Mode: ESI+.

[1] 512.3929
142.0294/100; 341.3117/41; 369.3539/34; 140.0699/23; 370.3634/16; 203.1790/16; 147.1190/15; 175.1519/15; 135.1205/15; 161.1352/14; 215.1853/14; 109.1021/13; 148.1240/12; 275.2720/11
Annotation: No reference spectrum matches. No formula scored well. Small ions: 109.1021 C8H13+. It comes off at 11.3 min.

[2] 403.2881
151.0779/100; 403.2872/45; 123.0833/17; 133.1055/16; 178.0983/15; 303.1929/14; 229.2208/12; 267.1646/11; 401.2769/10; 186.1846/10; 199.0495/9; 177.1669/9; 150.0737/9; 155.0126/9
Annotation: Tentative composition C25H39O4+. A better scan would help confirm this. Some main peaks are unassigned, so the spectrum may be mixed. It comes off at 11.3 min.

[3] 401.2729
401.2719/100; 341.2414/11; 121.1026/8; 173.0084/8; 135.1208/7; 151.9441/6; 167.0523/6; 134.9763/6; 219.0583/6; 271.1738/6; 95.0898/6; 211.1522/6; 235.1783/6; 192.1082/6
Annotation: Tentative composition C25H37O4+. A better scan would help confirm this. It comes off at 11.5 min.

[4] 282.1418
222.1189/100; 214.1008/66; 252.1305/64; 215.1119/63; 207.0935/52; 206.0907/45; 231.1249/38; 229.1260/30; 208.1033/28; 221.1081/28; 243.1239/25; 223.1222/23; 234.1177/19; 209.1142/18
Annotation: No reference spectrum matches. No formula scored well. Precursor loses CH2O to 252.1305, C2H4O2 to 222.1189. It comes off at 11.6 min.

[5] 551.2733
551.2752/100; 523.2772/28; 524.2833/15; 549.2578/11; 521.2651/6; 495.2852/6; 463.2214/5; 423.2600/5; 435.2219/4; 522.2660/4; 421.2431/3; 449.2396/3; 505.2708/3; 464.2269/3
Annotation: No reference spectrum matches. No formula scored well. Precursor loses CO to 523.2772, CH2O to 521.2651. It comes off at 11.6 min.

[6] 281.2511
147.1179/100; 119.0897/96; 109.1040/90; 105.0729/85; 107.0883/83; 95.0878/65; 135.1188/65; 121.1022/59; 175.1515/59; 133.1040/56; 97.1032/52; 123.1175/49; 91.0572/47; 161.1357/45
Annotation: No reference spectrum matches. No formula scored well. Small ions: 123.1175 C9H15+, 121.1022 C9H13+. It comes off at 11.9 min.

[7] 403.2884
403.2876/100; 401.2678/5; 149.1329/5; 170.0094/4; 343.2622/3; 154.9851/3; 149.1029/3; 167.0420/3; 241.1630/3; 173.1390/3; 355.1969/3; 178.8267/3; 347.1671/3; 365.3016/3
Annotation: Tentative composition C25H39O4+. A better scan would help confirm this. It comes off at 11.9 min.

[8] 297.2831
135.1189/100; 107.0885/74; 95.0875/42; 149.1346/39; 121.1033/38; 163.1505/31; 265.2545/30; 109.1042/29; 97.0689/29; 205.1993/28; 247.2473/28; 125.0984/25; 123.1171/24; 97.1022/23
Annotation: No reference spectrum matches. No formula scored well. Small ions: 97.1022 C7H13+. It comes off at 11.9 min.

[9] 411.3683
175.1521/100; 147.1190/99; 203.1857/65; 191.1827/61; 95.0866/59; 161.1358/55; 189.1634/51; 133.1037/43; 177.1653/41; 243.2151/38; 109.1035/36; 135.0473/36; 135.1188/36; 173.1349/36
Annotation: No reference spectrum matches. No formula scored well. Small ions: 135.1188 C10H15+, 95.0866 C7H11+. It comes off at 12.0 min.

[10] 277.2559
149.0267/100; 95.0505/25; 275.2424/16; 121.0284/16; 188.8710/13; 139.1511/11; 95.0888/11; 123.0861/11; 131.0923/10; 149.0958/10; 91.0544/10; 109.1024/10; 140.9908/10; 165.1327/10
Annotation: Tentative composition C19H33O+. A better scan would help confirm this. Some main peaks are unassigned, so the spectrum may be mixed. It comes off at 12.1 min.

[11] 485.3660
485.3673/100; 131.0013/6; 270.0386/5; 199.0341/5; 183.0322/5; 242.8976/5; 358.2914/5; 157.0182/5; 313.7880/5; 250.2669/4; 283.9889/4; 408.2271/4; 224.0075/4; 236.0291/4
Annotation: Tentative composition C31H49O4+. A better scan would help confirm this. It comes off at 12.1 min.

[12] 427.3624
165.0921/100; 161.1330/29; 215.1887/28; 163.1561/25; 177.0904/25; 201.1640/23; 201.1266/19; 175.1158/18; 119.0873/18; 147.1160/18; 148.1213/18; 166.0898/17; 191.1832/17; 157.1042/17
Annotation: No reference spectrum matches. Candidate ion formulas, none certain: C23H47N4O3+ 0.11. Small ions: 163.1561 C6H19N4O+. It comes off at 12.1 min.

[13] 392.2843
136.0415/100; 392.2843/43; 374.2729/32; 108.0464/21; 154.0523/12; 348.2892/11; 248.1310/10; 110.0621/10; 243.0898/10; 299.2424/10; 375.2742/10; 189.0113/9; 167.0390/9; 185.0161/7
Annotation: Tentative composition C23H38NO4+. A better scan would help confirm this. Some main peaks are unassigned, so the spectrum may be mixed. It comes off at 12.3 min.

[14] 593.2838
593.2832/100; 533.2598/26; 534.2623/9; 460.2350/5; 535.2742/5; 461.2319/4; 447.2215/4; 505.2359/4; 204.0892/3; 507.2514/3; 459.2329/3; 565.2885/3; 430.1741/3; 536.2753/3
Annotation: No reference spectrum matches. Candidate ion formulas, none certain: C33H41N2O8+ 0.15; C26H46N2O11P+ 0.12. Precursor loses CO to 565.2885, C2H4O2 to 533.2598. It comes off at 12.3 min.

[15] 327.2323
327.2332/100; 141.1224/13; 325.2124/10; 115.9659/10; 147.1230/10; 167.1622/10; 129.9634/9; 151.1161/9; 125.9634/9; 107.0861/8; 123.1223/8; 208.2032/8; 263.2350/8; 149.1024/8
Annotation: Tentative composition C20H32NaO2+. A better scan would help confirm this. It comes off at 12.4 min.

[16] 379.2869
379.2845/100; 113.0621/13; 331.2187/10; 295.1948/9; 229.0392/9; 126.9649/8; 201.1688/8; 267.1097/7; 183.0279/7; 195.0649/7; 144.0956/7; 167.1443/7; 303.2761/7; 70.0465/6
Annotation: Tentative composition C23H39O4+. A better scan would help confirm this. It comes off at 12.5 min.

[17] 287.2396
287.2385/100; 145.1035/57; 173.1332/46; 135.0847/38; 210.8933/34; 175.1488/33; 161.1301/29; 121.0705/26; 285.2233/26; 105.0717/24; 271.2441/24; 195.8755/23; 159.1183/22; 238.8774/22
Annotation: Ion formula C20H31O+; adduct and structure open. A better scan would help confirm this. Some main peaks are unassigned, so the spectrum may be mixed. It comes off at 12.5 min.

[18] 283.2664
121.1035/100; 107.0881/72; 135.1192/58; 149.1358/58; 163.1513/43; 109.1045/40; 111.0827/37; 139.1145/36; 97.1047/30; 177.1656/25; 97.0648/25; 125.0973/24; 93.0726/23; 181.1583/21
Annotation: Ion formula C18H35O2+; adduct and structure open. A better scan would help confirm this. Some main peaks are unassigned, so the spectrum may be mixed. It comes off at 12.6 min.

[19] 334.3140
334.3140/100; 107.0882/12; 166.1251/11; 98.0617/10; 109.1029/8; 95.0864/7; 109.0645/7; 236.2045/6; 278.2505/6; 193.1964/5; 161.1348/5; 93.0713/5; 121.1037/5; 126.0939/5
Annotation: Tentative composition C22H40NO+. A better scan would help confirm this. Confidence 0.72. It comes off at 12.6 min.
Annotated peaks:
  m/z 93.0713 C7H9+
  m/z 95.0864 C7H11+
  m/z 98.0617 C5H8NO+
  m/z 109.0645 C7H9O+
  m/z 109.1029 C8H13+
  m/z 193.1964 C14H25+
  m/z 278.2505 C18H32NO+
  m/z 334.3140 C22H40NO+ (precursor)

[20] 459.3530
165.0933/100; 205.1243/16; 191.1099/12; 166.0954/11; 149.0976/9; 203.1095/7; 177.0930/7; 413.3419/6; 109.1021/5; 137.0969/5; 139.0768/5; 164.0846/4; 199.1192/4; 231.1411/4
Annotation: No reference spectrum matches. Candidate ion formulas, none certain: C26H51O4S+ 0.10. Small ions: 109.1021 C8H13+. It comes off at 12.7 min.

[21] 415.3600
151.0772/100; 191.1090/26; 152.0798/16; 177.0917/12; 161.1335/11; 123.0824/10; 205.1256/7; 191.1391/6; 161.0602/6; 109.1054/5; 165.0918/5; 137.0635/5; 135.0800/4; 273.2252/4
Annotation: Tentative composition C28H47O2+. Class: Prenol lipids. Confidence 0.87. It comes off at 12.8 min.
Annotated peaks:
  m/z 123.0824 C8H11O+
  m/z 135.0800 C9H11O+
  m/z 151.0772 C9H11O2+
  m/z 161.0602 C10H9O2+
  m/z 161.1335 C12H17+
  m/z 165.0918 C10H13O2+
  m/z 177.0917 C11H13O2+
  m/z 191.1090 C12H15O2+
Structure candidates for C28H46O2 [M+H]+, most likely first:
  0.27 CC(C)=CCCC(C)CCCC(C)CCCC1(C)CCc2cc(O)c(C)c(C)c2O1
  0.13 CC(C)=CCCC(C)CCCC(C)CCCC1(C)CCc2c(C)c(O)cc(C)c2O1
  0.60 none of these

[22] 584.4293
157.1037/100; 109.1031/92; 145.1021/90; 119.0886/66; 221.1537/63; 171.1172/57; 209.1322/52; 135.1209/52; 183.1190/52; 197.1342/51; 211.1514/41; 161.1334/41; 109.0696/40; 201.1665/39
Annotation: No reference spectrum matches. No formula scored well. Small ions: 109.1031 C8H13+. It comes off at 12.8 min.

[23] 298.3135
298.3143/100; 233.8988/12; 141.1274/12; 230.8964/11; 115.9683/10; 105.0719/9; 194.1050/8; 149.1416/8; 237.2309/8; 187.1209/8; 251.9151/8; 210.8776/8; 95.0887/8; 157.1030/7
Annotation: Tentative composition C19H40NO+. A better scan would help confirm this. It comes off at 12.9 min.

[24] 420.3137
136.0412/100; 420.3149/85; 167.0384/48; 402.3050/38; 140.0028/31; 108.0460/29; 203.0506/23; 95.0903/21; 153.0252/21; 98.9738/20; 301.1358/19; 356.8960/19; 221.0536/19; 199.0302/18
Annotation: Tentative composition C25H42NO4+. A better scan would help confirm this. Some main peaks are unassigned, so the spectrum may be mixed. It comes off at 13.1 min.

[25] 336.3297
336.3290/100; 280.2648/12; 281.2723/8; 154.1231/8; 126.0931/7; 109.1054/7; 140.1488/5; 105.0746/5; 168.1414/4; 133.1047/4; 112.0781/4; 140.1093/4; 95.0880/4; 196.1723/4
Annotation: Tentative composition C22H42NO+. A better scan would help confirm this. It comes off at 13.2 min.

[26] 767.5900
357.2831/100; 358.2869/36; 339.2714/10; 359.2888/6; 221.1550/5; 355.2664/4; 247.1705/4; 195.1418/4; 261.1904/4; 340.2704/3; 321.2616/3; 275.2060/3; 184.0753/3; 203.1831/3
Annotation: Tentative composition C48H79O7+. A better scan would help confirm this. Confidence 0.74. It comes off at 13.3 min.
Annotated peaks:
  m/z 221.1550 C14H21O2+
  m/z 247.1705 C16H23O2+
  m/z 339.2714 C24H35O+
  m/z 355.2664 C24H35O2+
  m/z 357.2831 C24H37O2+
Structure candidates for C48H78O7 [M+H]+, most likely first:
  0.07 CC(CCC(=O)OC1CCC2(C)C(C1)CC(O)C1C2CCC2(C)C(C(C)CCC(=O)O)CCC12)C1CCC2C3C(O)CC4CC(O)CCC4(C)C3CCC12C
  0.05 CC(CCC(=O)OC1CCC2(C)C(CCC3C2CC(O)C2(C)C(C(C)CCC(=O)O)CCC32)C1)C1CCC2C3CCC4CC(O)CCC4(C)C3CC(O)C12C
  0.88 none of these

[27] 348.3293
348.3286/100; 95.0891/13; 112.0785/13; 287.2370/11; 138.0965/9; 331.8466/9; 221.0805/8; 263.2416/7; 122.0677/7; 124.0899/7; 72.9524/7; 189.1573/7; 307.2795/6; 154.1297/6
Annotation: Tentative composition C23H42NO+. A better scan would help confirm this. It comes off at 13.4 min.

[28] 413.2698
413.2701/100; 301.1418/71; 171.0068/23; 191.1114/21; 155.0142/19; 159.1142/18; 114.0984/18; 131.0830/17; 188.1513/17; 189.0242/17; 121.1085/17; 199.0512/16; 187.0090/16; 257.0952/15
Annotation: Ion formula C24H38NaO4+; adduct and structure open. A better scan would help confirm this. Some main peaks are unassigned, so the spectrum may be mixed. It comes off at 13.4 min.

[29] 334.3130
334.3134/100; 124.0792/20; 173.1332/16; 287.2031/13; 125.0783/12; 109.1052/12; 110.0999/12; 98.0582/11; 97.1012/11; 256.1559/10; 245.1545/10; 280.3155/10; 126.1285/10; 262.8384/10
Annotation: Tentative composition C22H40NO+. A better scan would help confirm this. It comes off at 13.4 min.

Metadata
Species: Homo sapiens
Instrument: maXis
Study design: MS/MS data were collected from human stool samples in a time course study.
Material: stool
Method: maXis instrument, MS/MS
Title: Human Stool Study from Human Stool
Tags: Human, Time Course, Stool
